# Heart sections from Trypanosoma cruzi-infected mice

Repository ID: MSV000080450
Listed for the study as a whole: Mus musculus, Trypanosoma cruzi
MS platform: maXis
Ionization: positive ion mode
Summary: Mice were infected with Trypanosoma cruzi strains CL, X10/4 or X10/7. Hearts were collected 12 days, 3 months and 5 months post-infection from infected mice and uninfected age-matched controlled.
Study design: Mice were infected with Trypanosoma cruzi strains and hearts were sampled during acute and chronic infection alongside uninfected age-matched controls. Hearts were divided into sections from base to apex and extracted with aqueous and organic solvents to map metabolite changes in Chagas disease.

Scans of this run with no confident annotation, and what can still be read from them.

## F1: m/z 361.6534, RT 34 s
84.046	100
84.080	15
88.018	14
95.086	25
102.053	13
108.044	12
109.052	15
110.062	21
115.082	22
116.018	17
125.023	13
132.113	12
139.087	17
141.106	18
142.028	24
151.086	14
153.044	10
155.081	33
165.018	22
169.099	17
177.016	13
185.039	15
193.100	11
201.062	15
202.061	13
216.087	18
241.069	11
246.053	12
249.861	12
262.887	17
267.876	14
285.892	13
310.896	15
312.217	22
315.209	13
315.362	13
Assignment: Low-mass fragments fit 132.113 C5H14N3O+, 95.086 C7H11+, 84.080 C5H10N+, 84.046 C4H6NO+. Formula: undetermined. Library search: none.

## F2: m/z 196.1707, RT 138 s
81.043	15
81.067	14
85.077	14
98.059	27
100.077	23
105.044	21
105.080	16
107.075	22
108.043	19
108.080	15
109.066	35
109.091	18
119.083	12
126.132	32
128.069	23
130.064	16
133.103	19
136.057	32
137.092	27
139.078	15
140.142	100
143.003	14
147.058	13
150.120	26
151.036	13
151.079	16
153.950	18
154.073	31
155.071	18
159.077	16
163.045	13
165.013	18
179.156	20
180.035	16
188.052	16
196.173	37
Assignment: Ion formula probably C12H22NO+. Much of the strong signal is not assigned to this ion.

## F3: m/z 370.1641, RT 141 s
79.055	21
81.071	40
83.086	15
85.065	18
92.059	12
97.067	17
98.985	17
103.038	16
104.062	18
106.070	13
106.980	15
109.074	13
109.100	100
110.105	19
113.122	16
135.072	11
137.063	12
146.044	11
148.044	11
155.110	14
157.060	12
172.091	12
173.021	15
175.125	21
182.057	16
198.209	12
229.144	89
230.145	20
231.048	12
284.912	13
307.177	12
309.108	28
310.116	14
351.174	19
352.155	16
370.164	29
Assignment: Neutral losses: H2O to 352.155, C2H8NO4P to 229.144. Low-mass fragments fit 83.086 C6H11+, 81.071 C6H9+, 79.055 C6H7+. Formula: undetermined. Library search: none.

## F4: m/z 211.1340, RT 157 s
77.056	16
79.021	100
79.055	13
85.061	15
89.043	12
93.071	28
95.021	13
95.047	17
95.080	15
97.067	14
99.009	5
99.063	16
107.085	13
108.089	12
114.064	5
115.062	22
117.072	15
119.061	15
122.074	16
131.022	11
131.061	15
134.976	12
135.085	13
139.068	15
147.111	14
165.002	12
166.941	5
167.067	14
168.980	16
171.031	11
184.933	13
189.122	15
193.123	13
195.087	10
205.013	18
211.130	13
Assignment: Neutral losses: H2O to 193.123. Low-mass fragments fit 93.071 C7H9+, 79.055 C6H7+. Formula: undetermined. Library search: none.

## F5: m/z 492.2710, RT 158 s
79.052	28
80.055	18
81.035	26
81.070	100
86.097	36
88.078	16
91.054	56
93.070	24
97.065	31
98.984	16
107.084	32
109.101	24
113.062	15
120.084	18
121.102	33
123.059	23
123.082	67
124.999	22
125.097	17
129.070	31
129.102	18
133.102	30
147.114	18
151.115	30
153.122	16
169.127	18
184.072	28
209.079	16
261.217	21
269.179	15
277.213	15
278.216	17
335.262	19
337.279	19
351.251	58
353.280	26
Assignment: Neutral losses: C2H8NO4P to 351.251. Low-mass fragments fit 133.102 C10H13+, 121.102 C9H13+, 86.097 C5H12N+. Ranked ion formulas (unconfirmed): C21H44NNaO8P+ 0.12. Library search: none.

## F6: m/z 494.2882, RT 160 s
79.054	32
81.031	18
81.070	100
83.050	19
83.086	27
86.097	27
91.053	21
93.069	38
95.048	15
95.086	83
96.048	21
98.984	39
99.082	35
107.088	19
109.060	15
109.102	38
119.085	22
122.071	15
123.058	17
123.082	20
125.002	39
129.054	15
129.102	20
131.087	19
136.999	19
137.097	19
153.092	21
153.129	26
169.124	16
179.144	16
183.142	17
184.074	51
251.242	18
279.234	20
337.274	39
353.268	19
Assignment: Neutral losses: C2H8NO4P to 353.268. Low-mass fragments fit 169.124 C10H17O2+, 153.129 C10H17O+, 131.087 C10H11+, 109.102 C8H13+, 99.082 C6H11O+, 95.086 C7H11+, 86.097 C5H12N+, 83.086 C6H11+, 83.050 C5H7O+. Ranked ion formulas (unconfirmed): C23H45NO8P+ 0.33. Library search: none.

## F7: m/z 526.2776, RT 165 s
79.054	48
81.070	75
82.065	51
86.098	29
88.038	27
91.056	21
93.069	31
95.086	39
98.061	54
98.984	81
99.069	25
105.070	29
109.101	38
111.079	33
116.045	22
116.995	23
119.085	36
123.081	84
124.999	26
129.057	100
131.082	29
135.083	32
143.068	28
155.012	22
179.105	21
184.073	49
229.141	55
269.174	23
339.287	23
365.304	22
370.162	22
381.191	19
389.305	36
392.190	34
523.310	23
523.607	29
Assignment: Low-mass fragments fit 109.101 C8H13+, 86.098 C5H12N+, 82.065 C5H8N+. Formula: undetermined. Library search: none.

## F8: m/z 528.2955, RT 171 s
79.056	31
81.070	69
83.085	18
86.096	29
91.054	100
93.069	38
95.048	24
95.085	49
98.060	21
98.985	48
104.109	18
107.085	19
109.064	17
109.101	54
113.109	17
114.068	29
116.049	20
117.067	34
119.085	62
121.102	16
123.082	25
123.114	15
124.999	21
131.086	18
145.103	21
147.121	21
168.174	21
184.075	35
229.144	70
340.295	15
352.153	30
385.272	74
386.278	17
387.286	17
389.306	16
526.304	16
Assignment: Low-mass fragments fit 168.174 C11H22N+, 131.086 C10H11+, 121.102 C9H13+, 113.109 C6H13N2+, 86.096 C5H12N+, 83.085 C6H11+, 79.056 C6H7+. Formula: undetermined. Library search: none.

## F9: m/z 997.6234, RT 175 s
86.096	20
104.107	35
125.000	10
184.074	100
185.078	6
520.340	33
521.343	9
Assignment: Low-mass fragments fit 104.107 C5H14NO+, 86.096 C5H12N+. Formula: undetermined. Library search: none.

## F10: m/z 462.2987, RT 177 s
81.071	45	C6H9+
83.084	6
86.097	5	C5H12N+
91.054	8	C7H7+
93.070	9	C7H9+
95.086	37	C7H11+
96.088	6
97.008	19
97.065	8	C6H9O+
98.000	8
98.984	11	H4O4P+
105.069	10
107.085	14	C8H11+
108.023	14
109.005	60	C2H6O3P+
119.088	5
126.031	45	C2H9NO3P+
133.070	8
136.997	15
147.087	6
153.033	11
155.015	8
164.048	15
165.032	13	C5H10O4P+
181.039	7
182.059	100
183.065	9
184.075	8
203.108	5	C13H15O2+
224.151	5
235.159	5
325.278	13	C20H37O3+
337.274	40	C21H37O3+
338.280	7
339.295	22
444.287	11	C23H43NO5P+ (H2O lost)
Assignment: Ion formula probably C23H45NO6P+. This ion alone may not settle the call.

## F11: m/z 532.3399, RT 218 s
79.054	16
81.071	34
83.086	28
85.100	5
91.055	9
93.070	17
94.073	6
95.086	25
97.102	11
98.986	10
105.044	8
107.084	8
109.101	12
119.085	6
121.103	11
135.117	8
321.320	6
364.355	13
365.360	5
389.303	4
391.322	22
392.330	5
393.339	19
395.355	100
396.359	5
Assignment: Neutral losses: C2H8NO4P to 391.322. Ranked ion formulas (unconfirmed): C27H51NO7P+ 0.57; C29H46N3O6+ 0.11. Top candidate: [M+H]+ of C27H50NO7P. Assuming C27H51NO7P+: fragments: 395.355 C25H47O3+, 393.339 C25H45O3+, 392.330 C21H47NO3P+, 391.322 C25H43O3+, 389.303 C25H41O3+, 364.355 C24H46NO+, 135.117 C10H15+, 121.103 C9H13+, 119.085 C9H11+, 109.101 C8H13+, 98.986 H4O4P+, 97.102 C7H13+, 95.086 C7H11+, 93.070 C7H9+, 91.055 C7H7+, 83.086 C6H11+, 81.071 C6H9+, 79.054 C6H7+. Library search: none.

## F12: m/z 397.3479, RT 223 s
79.054	61	C6H7+
81.069	80	C6H9+
91.054	44	C7H7+
93.072	32
98.985	34
105.068	61
120.092	29
131.084	23
135.117	25	C10H15+
142.078	73
143.085	87	C11H11+
155.012	28
155.087	57	C12H11+
157.105	51
158.105	31
159.117	81	C12H15+
167.088	33
169.103	60	C13H13+
170.111	40
171.118	41	C13H15+
175.015	100
180.096	49
181.106	34
183.114	64
195.116	60	C15H15+
196.128	28
197.135	46	C15H17+
199.148	26	C15H19+
210.188	26
211.150	71	C16H19+
223.152	30
251.186	27
303.082	27
378.325	34
379.339	74	C28H43+ (H2O lost)
395.365	28
Assignment: Ion formula probably C28H45O+. This scan alone may not settle the call.
Candidates for C28H44O [M+H]+, with the chance of each: Cc1c2c(cc3c1CCC1(C)C3CCC1C(C)CCC(C)C(C)C)CC(O)CC2 (0.15); Ergosterol, CC(C)C(C)C=CC(C)C1CCC2C3=CC=C4CC(O)CCC4(C)C3CCC21C (0.08); CC(C)C(C)CCC(C)C1CCC2C3=CC=C4CC(O)CCC4(C)C3=CCC21C (0.07); something else (0.70)

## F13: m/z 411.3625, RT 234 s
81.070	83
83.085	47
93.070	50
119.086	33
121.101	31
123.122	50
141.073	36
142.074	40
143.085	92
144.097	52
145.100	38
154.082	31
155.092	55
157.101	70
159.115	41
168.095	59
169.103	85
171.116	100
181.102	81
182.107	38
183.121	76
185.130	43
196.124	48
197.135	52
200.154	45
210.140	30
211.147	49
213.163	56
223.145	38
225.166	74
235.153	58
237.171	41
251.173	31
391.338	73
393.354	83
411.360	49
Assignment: Ion formula probably C29H47O+.

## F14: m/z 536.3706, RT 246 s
79.054	17	C6H7+
80.057	11
81.070	47	C6H9+
83.085	40	C6H11+
87.100	12
93.069	25	C7H9+
95.086	70	C7H11+
97.065	17	C6H9O+
97.099	11
98.985	10	H4O4P+
107.086	16	C8H11+
108.095	12
109.103	22	C8H13+
118.086	10	C5H12NO2+
124.082	10
125.002	46
127.057	12
133.105	14
135.087	17
140.987	12
147.119	26
184.073	28
197.001	11	C8H6O4P+
321.318	17	C22H41O+
324.866	15
339.288	21	C21H39O3+
364.367	14
393.339	62	C25H45O3+
394.343	22
394.776	13
395.354	100	C25H47O3+
396.363	29
397.369	16	C25H49O3+
498.278	13
534.372	16
536.365	23
Assignment: Ion formula probably C27H55NO7P+. Class: Glycerophospholipids.

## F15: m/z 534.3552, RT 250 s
79.053	19	C6H7+
81.071	40	C6H9+
82.083	13
83.083	13
84.043	29
91.054	13	C7H7+
95.049	30	C6H7O+
97.065	19	C6H9O+
97.101	22	C7H13+
104.108	40	C5H14NO+
105.044	13
106.050	14	C3H8NO3+
109.101	15	C8H13+
111.081	23	C7H11O+
116.034	13	C4H6NO3+
117.069	28	C9H9+
119.085	14	C9H11+
120.946	13
121.103	27	C9H13+
123.115	13
125.002	47
135.117	20	C10H15+
141.017	15
148.118	14
156.178	13
184.074	37
196.115	16
284.292	18
391.325	45	C25H43O3+
392.298	14
393.339	100	C25H45O3+
394.348	42	C21H49NO3P+
395.354	86	C25H47O3+
396.357	35
443.264	15
475.349	14
Assignment: Ion formula probably C27H53NO7P+. Class: Glycerophospholipids.
